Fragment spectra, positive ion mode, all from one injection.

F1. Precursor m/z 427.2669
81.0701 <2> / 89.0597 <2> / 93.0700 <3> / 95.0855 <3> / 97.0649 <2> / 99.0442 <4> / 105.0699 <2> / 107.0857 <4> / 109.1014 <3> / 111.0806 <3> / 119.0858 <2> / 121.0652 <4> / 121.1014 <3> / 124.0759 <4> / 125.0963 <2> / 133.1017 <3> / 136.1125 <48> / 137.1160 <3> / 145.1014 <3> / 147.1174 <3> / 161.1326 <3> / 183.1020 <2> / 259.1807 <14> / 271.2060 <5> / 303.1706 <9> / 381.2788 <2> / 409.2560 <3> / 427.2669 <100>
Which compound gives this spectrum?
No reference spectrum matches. No formula scored well. Small ions: 161.1326 C12H17+, 147.1174 C11H15+, 145.1014 C11H13+, 136.1125 C9H14N+, 133.1017 C10H13+, 124.0759 C7H10NO+, 121.1014 C9H13+, 121.0652 C8H9O+, 119.0858 C9H11+, 111.0806 C7H11O+, 109.1014 C8H13+, 107.0857 C8H11+, 99.0442 C5H7O2+, 97.0649 C6H9O+, 95.0855 C7H11+, 93.0700 C7H9+, 89.0597 C4H9O2+. RT 4.0 min.

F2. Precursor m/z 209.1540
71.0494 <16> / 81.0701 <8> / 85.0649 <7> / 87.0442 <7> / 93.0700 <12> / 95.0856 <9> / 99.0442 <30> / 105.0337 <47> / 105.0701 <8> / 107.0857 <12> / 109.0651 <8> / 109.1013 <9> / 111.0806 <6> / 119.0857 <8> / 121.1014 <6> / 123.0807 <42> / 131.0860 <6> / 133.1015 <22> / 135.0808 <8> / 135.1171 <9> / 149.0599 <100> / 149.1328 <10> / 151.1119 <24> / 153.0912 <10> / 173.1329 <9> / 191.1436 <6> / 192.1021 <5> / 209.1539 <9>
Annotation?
Likely formula C13H20O2 ([M+H]+, ion C13H21O2+). RT 4.0 min.
Structure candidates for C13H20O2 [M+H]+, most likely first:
  0.13 CC(=O)C=CC12OC1(C)CCCC2(C)C
  0.06 CC1=CC(=O)CC(C)(C)C1C=CC(C)O
  0.81 none of these
Peak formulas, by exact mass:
  71.0494 = C4H7O+
  81.0701 = C6H9+
  85.0649 = C5H9O+
  87.0442 = C4H7O2+
  93.0700 = C7H9+
  95.0856 = C7H11+
  99.0442 = C5H7O2+
  105.0337 = C7H5O+
  105.0701 = C8H9+
  107.0857 = C8H11+
  109.0651 = C7H9O+
  109.1013 = C8H13+
  111.0806 = C7H11O+ (loss of C6H10O)
  119.0857 = C9H11+ (loss of C4H10O2)
  121.1014 = C9H13+ (loss of C4H8O2)
  123.0807 = C8H11O+ (loss of C5H10O)
  131.0860 = C10H11+ (loss of C3H10O2)
  133.1015 = C10H13+ (loss of C3H8O2)
  135.0808 = C9H11O+ (loss of C4H10O)
  135.1171 = C10H15+ (loss of C3H6O2)
  149.1328 = C11H17+ (loss of C2H4O2)
  151.1119 = C10H15O+ (loss of C3H6O)
  153.0912 = C9H13O2+ (loss of C4H8)
  173.1329 = C13H17+ (loss of 2 H2O)
  191.1436 = C13H19O+ (loss of H2O)
  209.1539 = C13H21O2+ (precursor)

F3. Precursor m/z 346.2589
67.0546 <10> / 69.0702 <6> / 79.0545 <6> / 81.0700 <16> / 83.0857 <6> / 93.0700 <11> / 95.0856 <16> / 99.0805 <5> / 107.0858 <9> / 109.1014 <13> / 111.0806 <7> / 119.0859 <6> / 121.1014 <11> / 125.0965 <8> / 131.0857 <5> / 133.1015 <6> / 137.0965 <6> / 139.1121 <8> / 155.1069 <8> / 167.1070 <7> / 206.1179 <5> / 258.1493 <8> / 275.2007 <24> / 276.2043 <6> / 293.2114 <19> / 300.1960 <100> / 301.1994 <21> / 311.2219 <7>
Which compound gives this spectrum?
Likely formula C18H32O5 ([M+NH4]+, ion C18H36NO5+). RT 4.0 min.

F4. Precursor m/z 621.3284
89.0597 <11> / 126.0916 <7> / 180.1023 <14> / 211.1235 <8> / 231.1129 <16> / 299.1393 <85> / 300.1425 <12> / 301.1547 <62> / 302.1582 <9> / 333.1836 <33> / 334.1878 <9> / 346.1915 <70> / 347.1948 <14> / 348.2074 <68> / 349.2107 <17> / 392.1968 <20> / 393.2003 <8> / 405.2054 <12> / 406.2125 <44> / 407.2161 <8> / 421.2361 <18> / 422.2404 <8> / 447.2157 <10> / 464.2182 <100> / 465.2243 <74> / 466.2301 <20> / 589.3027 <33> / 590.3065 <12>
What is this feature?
Likely formula C34H44N4O7 ([M+H]+, ion C34H45N4O7+). RT 4.0 min.
Peak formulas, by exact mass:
  126.0916 = C7H12NO+
  180.1023 = C10H14NO2+
  211.1235 = C14H15N2+
  231.1129 = C13H15N2O2+
  299.1393 = C17H19N2O3+
  301.1547 = C17H21N2O3+
  333.1836 = C21H23N3O+•
  346.1915 = C22H24N3O+
  348.2074 = C22H26N3O+
  392.1968 = C23H26N3O3+
  406.2125 = C24H28N3O3+
  421.2361 = C25H31N3O3+•
  464.2182 = C26H30N3O5+
  589.3027 = C33H41N4O6+ (loss of CH4O)

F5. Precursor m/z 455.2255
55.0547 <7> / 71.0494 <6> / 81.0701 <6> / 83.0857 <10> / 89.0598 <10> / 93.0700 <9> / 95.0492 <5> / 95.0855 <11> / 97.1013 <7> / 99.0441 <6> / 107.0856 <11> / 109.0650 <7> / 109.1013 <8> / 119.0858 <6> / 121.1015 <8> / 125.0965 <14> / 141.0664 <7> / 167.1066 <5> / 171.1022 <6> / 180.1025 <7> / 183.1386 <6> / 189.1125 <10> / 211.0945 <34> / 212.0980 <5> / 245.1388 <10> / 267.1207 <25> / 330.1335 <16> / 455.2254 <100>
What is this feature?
Best ion formula, uncertain: C21H36NaO9+. RT 4.0 min.
Peak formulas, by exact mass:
  55.0547 = C4H7+
  71.0494 = C4H7O+
  81.0701 = C6H9+
  83.0857 = C6H11+
  89.0598 = C4H9O2+
  93.0700 = C7H9+
  95.0492 = C6H7O+
  95.0855 = C7H11+
  97.1013 = C7H13+
  99.0441 = C5H7O2+
  107.0856 = C8H11+
  109.0650 = C7H9O+
  109.1013 = C8H13+
  119.0858 = C9H11+
  121.1015 = C9H13+
  125.0965 = C8H13O+
  167.1066 = C10H15O2+
  171.1022 = C9H15O3+
  183.1386 = C11H19O2+
  189.1125 = C9H17O4+
  211.0945 = C9H16NaO4+
  245.1388 = C12H21O5+
  267.1207 = C12H20NaO5+
  455.2254 = C21H36NaO9+ (precursor)

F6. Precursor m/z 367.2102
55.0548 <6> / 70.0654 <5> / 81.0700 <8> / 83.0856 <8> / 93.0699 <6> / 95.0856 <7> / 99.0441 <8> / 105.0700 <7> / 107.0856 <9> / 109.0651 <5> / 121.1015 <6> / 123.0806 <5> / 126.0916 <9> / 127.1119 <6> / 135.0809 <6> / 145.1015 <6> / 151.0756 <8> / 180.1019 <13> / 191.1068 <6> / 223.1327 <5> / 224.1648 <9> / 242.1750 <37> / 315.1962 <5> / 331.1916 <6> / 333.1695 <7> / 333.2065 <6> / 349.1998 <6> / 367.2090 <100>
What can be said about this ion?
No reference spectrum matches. No formula scored well. Mass differences fit H2O to 349.1998. Small ions: 145.1015 C11H13+, 135.0809 C9H11O+, 127.1119 C8H15O+, 126.0916 C7H12NO+, 123.0806 C8H11O+, 121.1015 C9H13+, 109.0651 C7H9O+, 107.0856 C8H11+, 105.0700 C8H9+, 99.0441 C5H7O2+, 95.0856 C7H11+, 93.0699 C7H9+, 83.0856 C6H11+, 81.0700 C6H9+, 70.0654 C4H8N+, 55.0548 C4H7+. RT 4.0 min.

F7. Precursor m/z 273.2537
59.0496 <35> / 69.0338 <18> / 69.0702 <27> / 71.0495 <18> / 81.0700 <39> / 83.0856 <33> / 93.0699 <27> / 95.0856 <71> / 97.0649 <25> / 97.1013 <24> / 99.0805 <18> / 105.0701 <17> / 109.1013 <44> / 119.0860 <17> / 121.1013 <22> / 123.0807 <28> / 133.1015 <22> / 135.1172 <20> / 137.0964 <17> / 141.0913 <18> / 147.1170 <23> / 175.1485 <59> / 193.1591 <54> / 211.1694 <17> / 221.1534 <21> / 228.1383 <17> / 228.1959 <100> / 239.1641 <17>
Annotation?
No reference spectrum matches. Formula candidates: C15H33N2O2+ (83% of fragment height). Mass differences fit C2H7N to 228.1959. Small ions: 109.1013 C8H13+, 99.0805 C6H11O+, 97.1013 C7H13+, 95.0856 C7H11+, 83.0856 C6H11+, 81.0700 C6H9+, 71.0495 C4H7O+, 69.0702 C5H9+, 69.0338 C4H5O+, 59.0496 C3H7O+. RT 4.0 min.

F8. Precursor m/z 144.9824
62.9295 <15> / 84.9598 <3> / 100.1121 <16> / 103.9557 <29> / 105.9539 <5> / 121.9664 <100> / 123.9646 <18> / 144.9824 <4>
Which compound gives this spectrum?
Likely inorganic or metal-containing ion. RT 4.0 min.

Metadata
Source: Homo sapiens
Mass spectrometer: Q Exactive
Study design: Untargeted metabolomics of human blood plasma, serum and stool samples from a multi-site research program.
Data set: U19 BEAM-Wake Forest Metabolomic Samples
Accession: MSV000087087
